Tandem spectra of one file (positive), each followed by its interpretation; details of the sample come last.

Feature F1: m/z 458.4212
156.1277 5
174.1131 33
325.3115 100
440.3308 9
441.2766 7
Best ion formula, uncertain: C27H56NO4+. (p = 0.88). Elutes at 890 s.
Peaks:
  174.1131 C8H16NO3+
  325.3115 C21H41O2+

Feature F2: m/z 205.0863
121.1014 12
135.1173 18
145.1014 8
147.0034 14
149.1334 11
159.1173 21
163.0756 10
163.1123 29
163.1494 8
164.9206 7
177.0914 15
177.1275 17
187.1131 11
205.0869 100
Best ion formula, uncertain: C12H13O3+. A better scan would help confirm this. Elutes at 875 s.

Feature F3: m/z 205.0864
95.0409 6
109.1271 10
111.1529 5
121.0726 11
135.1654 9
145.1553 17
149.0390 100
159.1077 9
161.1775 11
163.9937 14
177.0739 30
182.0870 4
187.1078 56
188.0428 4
Best ion formula, uncertain: C12H13O3+. Elutes at 925 s.

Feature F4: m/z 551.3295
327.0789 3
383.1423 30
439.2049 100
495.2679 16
Tentatively bis(2,4-ditert-butylphenyl) phenyl phosphate, CC(C)(C)c1ccc(OP(=O)(Oc2ccccc2)Oc2ccc(C(C)(C)C)cc2C(C)(C)C)c(C(C)(C)C)c1 (C34H47O4P, [M+H]+). (p = 0.55). Elutes at 897 s.
Structure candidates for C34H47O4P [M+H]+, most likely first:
  bis(2,4-ditert-butylphenyl) phenyl phosphate, CC(C)(C)c1ccc(OP(=O)(Oc2ccccc2)Oc2ccc(C(C)(C)C)cc2C(C)(C)C)c(C(C)(C)C)c1: 0.55
  not listed: 0.45
Peaks:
  383.1423 C22H24O4P+
  439.2049 C26H32O4P+
  495.2679 C30H40O4P+

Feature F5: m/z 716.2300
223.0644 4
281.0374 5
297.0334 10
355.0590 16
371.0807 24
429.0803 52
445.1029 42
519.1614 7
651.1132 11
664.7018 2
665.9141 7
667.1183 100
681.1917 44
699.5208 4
Likely siloxane background ion. A better scan would help confirm this. (p = 0.93). Elutes at 907 s.

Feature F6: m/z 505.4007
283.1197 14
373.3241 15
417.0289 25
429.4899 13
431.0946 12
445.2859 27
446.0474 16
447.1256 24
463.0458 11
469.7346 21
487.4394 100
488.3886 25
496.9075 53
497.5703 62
Best ion formula, uncertain: C30H53N2O4+. A better scan would help confirm this. Some main peaks are unassigned, so the spectrum may be mixed. Elutes at 905 s.

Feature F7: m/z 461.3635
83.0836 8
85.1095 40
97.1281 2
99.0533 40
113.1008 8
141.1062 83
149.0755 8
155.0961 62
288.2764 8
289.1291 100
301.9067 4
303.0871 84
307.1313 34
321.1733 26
Best ion formula, uncertain: C29H49O4+. A better scan would help confirm this. Some main peaks are unassigned, so the spectrum may be mixed. Elutes at 979 s.

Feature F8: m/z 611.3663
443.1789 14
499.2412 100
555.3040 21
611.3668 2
Best ion formula, uncertain: C40H52O3P+. (p = 0.66). Elutes at 937 s.
Structure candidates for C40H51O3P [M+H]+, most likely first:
  CC(C)(C)c1ccc(OP(Oc2ccc(-c3ccccc3)cc2)Oc2ccc(C(C)(C)C)cc2C(C)(C)C)c(C(C)(C)C)c1 (in silico): 0.10
  not listed: 0.90
Peaks:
  443.1789 C28H28O3P+
  499.2412 C32H36O3P+
  555.3040 C36H44O3P+
  611.3668 precursor

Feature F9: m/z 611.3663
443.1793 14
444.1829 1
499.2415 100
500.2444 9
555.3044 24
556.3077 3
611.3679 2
Best ion formula, uncertain: C40H52O3P+. (p = 0.66). Elutes at 975 s.
Structure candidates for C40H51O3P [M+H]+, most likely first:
  CC(C)(C)c1ccc(OP(Oc2ccc(-c3ccccc3)cc2)Oc2ccc(C(C)(C)C)cc2C(C)(C)C)c(C(C)(C)C)c1 (in silico): 0.10
  not listed: 0.90
Peaks:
  443.1793 C28H28O3P+
  499.2415 C32H36O3P+
  555.3044 C36H44O3P+
  611.3679 precursor

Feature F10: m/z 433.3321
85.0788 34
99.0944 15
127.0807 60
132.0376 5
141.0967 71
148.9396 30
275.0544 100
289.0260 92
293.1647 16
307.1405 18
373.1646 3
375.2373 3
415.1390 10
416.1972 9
Best ion formula, uncertain: C27H45O4+. A better scan would help confirm this. Some main peaks are unassigned, so the spectrum may be mixed. Elutes at 899 s.

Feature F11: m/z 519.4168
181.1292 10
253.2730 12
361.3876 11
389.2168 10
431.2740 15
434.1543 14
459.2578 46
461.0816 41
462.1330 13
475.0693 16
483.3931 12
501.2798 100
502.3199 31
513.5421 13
Best ion formula, uncertain: C31H55N2O4+. A better scan would help confirm this. Elutes at 1003 s.

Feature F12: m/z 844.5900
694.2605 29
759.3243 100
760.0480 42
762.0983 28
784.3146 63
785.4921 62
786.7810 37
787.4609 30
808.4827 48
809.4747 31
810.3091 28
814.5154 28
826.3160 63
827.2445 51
Best ion formula, uncertain: C49H83NO8P+. A better scan would help confirm this. Some main peaks are unassigned, so the spectrum may be mixed. Elutes at 865 s.

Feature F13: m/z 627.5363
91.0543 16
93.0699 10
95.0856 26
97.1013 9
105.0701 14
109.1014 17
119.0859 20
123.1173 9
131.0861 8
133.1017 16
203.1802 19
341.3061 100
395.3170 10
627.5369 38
Best ion formula, uncertain: C41H71O4+. Elutes at 1006 s.
Peaks:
  91.0543 C7H7+
  93.0699 C7H9+
  95.0856 C7H11+
  97.1013 C7H13+
  105.0701 C8H9+
  109.1014 C8H13+
  119.0859 C9H11+
  123.1173 C9H15+
  131.0861 C10H11+
  133.1017 C10H13+
  203.1802 C15H23+
  341.3061 C21H41O3+
  395.3170 C24H43O4+
  627.5369 precursor

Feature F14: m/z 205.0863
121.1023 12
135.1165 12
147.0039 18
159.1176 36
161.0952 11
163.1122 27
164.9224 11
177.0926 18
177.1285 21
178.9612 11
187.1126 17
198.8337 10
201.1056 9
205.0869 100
Best ion formula, uncertain: C12H13O3+. A better scan would help confirm this. Elutes at 959 s.

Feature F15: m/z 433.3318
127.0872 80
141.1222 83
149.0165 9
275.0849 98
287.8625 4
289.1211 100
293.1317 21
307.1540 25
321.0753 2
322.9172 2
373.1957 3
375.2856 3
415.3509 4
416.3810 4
Best ion formula, uncertain: C27H45O4+. A better scan would help confirm this. Some main peaks are unassigned, so the spectrum may be mixed. Elutes at 860 s.

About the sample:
Organism or sample type: Homo sapiens
Acquired on: LTQ Velos ETD
Run details: method: lipidomics LC-MS/MS positive mode; clinical group: reference population (no known metabolic disease); material: cerebrospinal fluid
Title: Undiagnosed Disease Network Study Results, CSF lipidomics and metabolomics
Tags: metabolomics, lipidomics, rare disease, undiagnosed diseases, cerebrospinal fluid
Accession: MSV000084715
